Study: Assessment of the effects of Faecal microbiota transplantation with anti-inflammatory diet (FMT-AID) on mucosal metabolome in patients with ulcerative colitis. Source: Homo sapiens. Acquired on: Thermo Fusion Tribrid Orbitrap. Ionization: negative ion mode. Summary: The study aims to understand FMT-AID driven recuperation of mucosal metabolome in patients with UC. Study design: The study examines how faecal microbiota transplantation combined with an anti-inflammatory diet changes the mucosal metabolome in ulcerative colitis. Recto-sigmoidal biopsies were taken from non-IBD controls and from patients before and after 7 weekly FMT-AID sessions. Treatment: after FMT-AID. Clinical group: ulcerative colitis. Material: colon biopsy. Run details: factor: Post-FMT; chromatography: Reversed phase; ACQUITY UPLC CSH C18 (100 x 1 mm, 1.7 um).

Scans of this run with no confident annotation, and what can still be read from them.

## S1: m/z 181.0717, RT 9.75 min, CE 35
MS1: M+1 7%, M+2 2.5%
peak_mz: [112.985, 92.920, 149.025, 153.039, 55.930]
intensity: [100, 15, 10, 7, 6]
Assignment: Best ion formula, uncertain: C6H13O6-. Much of the strong signal is not assigned to this ion.

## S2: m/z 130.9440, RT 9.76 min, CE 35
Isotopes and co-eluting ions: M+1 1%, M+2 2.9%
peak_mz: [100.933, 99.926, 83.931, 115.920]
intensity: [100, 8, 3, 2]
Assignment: Likely inorganic or metal-containing ion. Estimated probability 0.80.

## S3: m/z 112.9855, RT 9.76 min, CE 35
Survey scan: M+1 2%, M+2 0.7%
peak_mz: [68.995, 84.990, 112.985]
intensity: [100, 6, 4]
assignment: ["CF3- (CO2 lost)", "CF3O- (CO lost)", "C2F3O2- (precursor)"]
Assignment: Likely Trifluoroacetic acid, O=C(O)C(F)(F)F (C2HF3O2, [M-H]-). Estimated probability 0.81.
Candidates for C2HF3O2 [M-H]-, with the chance of each: Trifluoroacetic acid, O=C(O)C(F)(F)F 81% | not listed 19%

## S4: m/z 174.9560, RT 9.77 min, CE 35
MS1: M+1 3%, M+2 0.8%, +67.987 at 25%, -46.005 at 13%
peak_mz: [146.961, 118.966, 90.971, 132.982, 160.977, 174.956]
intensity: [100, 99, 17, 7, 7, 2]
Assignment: Probably not a sample metabolite as such: calcium adduct ion, CaC3H3O6-. Estimated probability 0.89.

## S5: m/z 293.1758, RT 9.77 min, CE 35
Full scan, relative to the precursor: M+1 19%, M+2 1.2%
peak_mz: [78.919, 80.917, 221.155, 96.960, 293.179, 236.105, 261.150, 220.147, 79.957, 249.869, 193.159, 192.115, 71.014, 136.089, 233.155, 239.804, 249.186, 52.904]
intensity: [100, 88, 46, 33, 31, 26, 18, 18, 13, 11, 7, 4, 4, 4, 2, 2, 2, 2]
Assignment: C17H25O4-; most likely C17H26O4 as [M-H]-. No structure assigned. Much of the strong signal is not assigned to this ion.

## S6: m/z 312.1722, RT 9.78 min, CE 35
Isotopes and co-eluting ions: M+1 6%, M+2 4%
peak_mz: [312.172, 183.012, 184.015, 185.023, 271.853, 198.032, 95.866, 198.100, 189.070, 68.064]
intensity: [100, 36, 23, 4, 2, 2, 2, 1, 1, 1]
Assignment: C17H27O3S-; most likely C17H28O3S as [M-H]-. No structure assigned. The selected precursor is its M+1 isotope peak. Estimated probability 0.93.

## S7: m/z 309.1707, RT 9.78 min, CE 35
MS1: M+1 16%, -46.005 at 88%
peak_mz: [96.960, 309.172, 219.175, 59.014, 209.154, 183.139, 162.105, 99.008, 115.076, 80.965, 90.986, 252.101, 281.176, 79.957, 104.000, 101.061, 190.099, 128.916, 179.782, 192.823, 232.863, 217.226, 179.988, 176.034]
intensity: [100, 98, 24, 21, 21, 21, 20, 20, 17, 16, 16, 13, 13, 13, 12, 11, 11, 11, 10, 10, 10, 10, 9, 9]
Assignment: Mass differences fit CO to 281.176.

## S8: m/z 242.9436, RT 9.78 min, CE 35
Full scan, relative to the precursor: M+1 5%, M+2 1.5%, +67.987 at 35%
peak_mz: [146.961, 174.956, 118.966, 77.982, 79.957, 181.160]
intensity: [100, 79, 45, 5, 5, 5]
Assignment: Likely inorganic or metal-containing ion. A better scan would help confirm this. Estimated probability 0.78.

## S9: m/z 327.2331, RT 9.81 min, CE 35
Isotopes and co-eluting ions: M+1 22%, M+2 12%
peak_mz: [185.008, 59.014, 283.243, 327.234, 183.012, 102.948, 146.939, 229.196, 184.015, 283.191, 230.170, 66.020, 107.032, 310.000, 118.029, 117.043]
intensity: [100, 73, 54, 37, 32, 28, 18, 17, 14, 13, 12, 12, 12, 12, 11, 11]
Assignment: Ion formula C22H31O2-; adduct and structure open.

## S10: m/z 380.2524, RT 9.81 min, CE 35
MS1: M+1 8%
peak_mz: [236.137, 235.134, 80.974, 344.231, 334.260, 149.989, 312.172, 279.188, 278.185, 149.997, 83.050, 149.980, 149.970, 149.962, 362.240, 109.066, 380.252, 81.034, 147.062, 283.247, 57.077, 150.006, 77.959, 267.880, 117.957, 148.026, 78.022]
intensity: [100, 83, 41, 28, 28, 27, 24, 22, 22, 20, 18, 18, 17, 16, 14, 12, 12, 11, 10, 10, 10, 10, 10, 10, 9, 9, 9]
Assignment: Ion formula C22H35O5-; adduct and structure open. The selected precursor is its M+1 isotope peak.

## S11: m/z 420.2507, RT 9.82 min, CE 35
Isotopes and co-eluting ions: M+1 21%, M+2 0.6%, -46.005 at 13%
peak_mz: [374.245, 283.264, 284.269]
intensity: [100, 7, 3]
assignment: ["C21H32N3O3- (CH2O2 lost)", null, null]
Assignment: Best ion formula, uncertain: C22H34N3O5-. Estimated probability 0.56.

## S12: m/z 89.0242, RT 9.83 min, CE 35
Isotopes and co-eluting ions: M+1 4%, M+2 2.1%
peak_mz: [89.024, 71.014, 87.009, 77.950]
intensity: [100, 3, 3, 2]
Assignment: Best ion formula, uncertain: C3H5O3-.

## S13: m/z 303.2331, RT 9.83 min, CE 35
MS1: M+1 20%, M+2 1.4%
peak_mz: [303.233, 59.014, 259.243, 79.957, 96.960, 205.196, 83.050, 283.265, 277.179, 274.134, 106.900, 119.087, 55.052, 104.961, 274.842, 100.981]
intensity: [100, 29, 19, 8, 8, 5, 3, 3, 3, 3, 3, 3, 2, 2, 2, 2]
assignment: ["C20H31O2- (precursor)", "C2H3O2-", "C19H31- (CO2 lost)", null, null, "C15H25- (C5H6O2 lost)", "C5H7O-", null, null, null, null, "C9H11-", null, null, null, null]
Assignment: C20H31O2-; most likely C20H32O2 as [M-H]-. No structure assigned. A better scan would help confirm this. Estimated probability 0.90.

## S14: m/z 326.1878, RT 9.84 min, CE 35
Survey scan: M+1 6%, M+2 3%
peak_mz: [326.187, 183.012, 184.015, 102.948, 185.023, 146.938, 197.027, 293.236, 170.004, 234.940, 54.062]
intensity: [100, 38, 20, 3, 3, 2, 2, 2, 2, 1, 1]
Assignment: C18H29O3S-; most likely C18H30O3S as [M-H]-. No structure assigned. Likely class: Benzene and substituted derivatives. The selected precursor is its M+1 isotope peak. Estimated probability 0.93.

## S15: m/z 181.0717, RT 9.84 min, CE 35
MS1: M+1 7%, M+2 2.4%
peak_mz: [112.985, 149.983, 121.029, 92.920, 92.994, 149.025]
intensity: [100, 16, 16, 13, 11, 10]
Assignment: Best ion formula, uncertain: C6H13O6-. A better scan would help confirm this. Much of the strong signal is not assigned to this ion.
